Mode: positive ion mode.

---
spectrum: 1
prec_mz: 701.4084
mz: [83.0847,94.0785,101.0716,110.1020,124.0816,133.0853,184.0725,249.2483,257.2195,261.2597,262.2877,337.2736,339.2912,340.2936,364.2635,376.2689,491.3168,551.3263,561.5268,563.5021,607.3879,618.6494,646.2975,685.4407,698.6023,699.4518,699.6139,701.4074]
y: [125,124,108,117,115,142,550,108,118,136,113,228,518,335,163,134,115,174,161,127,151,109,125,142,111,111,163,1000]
Low-mass fragments fit 101.0716 C4H9N2O+. No confident formula. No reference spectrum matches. Retention time: 11.6 min.

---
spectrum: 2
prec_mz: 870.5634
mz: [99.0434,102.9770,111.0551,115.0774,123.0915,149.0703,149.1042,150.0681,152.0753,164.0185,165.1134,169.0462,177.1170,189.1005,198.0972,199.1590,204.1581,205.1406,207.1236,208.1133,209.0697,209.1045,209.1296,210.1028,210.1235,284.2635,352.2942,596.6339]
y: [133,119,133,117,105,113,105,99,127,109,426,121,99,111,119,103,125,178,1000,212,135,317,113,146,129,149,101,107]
Low-mass fragments fit 123.0915 C7H11N2+, 111.0551 C5H7N2O+. No confident formula. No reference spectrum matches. Retention time: 11.8 min.

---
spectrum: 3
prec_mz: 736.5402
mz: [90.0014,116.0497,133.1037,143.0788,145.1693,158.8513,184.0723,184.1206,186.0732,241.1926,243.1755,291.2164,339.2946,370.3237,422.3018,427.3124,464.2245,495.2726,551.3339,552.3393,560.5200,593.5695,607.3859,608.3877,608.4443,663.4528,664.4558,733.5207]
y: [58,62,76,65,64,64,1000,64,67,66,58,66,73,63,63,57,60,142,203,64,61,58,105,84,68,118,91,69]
Low-mass fragments fit 116.0497 C8H6N+. No confident formula. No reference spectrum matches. Retention time: 11.6 min.

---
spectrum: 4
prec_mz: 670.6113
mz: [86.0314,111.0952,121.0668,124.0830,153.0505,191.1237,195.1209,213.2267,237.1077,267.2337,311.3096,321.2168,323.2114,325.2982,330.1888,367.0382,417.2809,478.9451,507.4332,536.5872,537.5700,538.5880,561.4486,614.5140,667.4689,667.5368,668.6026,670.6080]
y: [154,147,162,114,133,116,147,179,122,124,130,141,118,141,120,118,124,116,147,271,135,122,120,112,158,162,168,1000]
The ion is C42H81NNaO3+. Another ion of the same compound would help confirm this. Much of the strong signal is not assigned to this ion. Retention time: 11.3 min.

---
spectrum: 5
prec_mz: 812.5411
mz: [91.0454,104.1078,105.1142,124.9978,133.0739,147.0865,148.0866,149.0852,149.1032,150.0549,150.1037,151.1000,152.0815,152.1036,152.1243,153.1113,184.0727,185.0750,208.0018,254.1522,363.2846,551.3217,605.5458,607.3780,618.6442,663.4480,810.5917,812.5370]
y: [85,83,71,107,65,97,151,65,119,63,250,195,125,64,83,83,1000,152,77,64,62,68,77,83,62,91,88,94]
annotation: [null,"C5H14NO+",null,null,null,null,null,null,null,"C8H8NO2+",null,"C9H13NO+•",null,null,null,null,null,null,"C5H7NO6P+","C10H25NO4P+",null,null,null,"C34H56O7P+",null,null,null,"precursor"]
Tentatively the lipid PC 36:5;O2 (C44H78NO10P, [M+H]+). (p = 0.57). Retention time: 11.8 min.

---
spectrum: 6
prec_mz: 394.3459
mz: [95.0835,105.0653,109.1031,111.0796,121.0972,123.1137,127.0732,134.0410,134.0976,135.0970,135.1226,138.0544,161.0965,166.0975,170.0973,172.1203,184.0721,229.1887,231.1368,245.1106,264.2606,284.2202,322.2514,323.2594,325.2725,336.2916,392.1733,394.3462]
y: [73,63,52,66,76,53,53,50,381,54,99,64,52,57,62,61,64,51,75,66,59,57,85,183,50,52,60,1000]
Likely DODPA, CC(C)(C)CC(C)(C)c1ccc(Nc2ccc(C(C)(C)CC(C)(C)C)cc2)cc1 (C28H43N, [M+H]+). Retention time: 10.9 min.

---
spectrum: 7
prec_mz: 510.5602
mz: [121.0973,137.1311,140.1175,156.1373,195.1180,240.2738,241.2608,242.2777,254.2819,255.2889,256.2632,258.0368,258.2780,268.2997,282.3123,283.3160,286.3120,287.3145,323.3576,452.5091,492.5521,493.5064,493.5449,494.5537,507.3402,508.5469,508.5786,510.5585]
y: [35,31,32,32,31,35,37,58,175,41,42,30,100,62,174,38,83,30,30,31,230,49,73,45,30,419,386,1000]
Precursor loses H2O to 492.5521. Low-mass fragments fit 121.0973 C4H13N2O2+. No confident formula. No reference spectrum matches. Retention time: 10.2 min.

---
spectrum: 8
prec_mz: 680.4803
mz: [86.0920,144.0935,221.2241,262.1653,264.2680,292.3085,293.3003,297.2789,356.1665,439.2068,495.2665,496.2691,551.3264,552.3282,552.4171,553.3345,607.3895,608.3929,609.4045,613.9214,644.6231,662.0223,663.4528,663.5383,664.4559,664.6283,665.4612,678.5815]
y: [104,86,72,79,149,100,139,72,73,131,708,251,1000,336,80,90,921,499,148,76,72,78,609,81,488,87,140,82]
Ion formula probably C42H67NO4P+. Retention time: 11.4 min.

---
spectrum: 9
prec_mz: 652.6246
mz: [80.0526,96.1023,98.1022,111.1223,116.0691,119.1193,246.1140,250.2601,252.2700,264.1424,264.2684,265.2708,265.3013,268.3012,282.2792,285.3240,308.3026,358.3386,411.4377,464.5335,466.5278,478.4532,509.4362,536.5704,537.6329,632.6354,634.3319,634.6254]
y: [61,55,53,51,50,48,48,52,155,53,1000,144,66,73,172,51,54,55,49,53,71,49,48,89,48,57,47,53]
annotation: [null,null,null,null,null,null,null,null,"C17H34N+",null,"C18H34N+",null,null,"C18H38N+","C18H36NO+",null,null,null,null,null,null,null,null,null,null,null,null,null]
Likely the lipid Cer 41:1;O3 (C41H81NO4, [M+H]+). (p = 0.74). Retention time: 10.5 min.

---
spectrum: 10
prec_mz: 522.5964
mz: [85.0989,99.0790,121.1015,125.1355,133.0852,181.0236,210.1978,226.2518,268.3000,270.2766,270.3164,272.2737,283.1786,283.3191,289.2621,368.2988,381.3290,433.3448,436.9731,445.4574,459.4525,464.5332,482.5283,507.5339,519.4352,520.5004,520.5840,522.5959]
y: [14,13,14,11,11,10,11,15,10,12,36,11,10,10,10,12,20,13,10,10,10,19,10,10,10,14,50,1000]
Ion formula probably C36H76N+. Retention time: 12.0 min.

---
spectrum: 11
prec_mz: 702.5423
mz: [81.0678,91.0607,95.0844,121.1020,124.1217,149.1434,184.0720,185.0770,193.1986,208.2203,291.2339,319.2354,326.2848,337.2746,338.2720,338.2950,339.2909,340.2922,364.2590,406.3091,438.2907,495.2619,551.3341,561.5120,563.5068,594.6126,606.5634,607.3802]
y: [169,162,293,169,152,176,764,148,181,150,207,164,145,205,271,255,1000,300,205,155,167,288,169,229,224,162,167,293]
C39H77NO7P+; most likely C39H76NO7P as [M+H]+. No structure assigned. Retention time: 11.5 min.

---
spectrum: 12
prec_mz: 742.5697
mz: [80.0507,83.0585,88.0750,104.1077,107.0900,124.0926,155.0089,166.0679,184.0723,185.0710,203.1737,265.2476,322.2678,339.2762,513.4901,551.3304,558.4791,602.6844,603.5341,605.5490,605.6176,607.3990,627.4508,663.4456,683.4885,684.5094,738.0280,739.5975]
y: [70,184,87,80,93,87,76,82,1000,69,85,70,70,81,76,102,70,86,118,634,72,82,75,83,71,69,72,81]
annotation: [null,null,"C4H10NO+","C5H14NO+",null,null,null,null,null,null,null,null,null,null,"C32H65O4+",null,null,null,null,null,null,null,null,null,null,null,null,null]
Ion formula probably C40H82NNaO7P+. Class: Glycerophospholipids. Another ion of the same compound would help confirm this. (p = 0.88). Retention time: 11.9 min.

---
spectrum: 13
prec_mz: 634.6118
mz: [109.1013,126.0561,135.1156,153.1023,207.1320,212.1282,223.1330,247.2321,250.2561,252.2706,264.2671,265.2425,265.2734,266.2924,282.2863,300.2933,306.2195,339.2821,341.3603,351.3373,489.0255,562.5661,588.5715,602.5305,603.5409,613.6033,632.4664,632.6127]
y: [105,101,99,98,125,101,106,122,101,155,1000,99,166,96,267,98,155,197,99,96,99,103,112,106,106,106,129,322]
Ion formula probably C41H80NO3+. Retention time: 10.7 min.

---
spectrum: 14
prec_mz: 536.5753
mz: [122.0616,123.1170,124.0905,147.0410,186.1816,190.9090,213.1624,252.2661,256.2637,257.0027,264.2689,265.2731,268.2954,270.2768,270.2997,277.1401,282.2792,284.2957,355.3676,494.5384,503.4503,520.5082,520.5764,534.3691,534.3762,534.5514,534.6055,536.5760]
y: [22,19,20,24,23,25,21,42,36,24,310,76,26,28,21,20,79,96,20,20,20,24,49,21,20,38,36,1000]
annotation: [null,"C9H15+",null,null,null,null,null,null,"C16H34NO+",null,"C18H34N+",null,null,null,null,null,"C18H36NO+","C18H38NO+",null,null,null,null,null,null,null,null,null,"precursor"]
Ion formula probably C36H74NO+. (p = 0.57). Retention time: 10.2 min.

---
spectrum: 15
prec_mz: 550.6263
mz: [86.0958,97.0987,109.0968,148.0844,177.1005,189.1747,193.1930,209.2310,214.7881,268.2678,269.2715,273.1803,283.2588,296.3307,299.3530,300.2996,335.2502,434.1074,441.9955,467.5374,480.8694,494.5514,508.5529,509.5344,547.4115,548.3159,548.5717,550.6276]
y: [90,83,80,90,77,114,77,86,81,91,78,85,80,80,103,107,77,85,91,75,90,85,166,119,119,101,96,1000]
Ion formula probably C38H80N+. A better scan would help confirm this. Retention time: 11.7 min.

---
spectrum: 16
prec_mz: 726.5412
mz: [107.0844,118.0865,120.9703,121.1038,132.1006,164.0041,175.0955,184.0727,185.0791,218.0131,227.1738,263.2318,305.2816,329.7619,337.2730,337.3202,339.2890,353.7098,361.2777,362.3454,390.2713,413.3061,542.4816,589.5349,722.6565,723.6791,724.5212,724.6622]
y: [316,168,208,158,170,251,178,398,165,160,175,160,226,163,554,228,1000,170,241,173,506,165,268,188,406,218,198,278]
Ion formula probably C41H77NO7P+. A better scan would help confirm this. Retention time: 11.1 min.

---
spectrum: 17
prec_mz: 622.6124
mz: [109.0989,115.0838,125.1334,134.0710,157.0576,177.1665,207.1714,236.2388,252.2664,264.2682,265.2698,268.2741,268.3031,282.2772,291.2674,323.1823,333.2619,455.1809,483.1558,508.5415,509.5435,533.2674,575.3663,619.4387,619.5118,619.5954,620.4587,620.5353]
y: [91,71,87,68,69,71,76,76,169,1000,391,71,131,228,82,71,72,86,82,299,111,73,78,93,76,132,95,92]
C40H80NO3+; most likely C40H79NO3 as [M+H]+. No structure assigned. Retention time: 12.1 min.

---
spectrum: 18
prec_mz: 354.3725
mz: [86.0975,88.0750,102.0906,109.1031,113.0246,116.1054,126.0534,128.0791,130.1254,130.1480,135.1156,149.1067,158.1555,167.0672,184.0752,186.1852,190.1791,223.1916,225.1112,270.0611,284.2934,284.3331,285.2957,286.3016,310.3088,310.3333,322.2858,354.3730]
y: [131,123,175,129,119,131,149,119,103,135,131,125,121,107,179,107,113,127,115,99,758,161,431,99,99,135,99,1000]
C23H48NO+; most likely C23H47NO as [M+H]+. No structure assigned. Retention time: 10.4 min.

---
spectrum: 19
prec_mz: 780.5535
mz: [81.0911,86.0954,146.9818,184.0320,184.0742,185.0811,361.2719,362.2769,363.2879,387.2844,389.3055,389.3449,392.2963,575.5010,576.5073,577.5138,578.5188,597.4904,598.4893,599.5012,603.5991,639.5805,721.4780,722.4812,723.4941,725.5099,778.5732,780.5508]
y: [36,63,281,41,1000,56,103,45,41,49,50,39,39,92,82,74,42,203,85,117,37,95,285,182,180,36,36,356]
annotation: [null,null,"C2H5NaO4P+",null,null,"C9H13O4+","C21H38NaO3+",null,"C21H40NaO3+",null,"C25H41O3+",null,null,"C35H68NaO4+",null,null,null,"C39H65O4+",null,"C37H68NaO4+",null,null,"C39H71NaO8P+ loss of C3H9N",null,"C39H73NaO8P+ loss of C3H7N",null,null,"precursor"]
Ion formula probably C42H80NNaO8P+. (p = 0.62). Retention time: 10.7 min.

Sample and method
Source: Homo sapiens sputum microbiota with fermented food microbes
Acquired on: maXis
Material: cystic fibrosis sputum
Treatment: co-culture with fermented food FF12
Project: CF Sputum vs. Food
Tags: sputum
Repository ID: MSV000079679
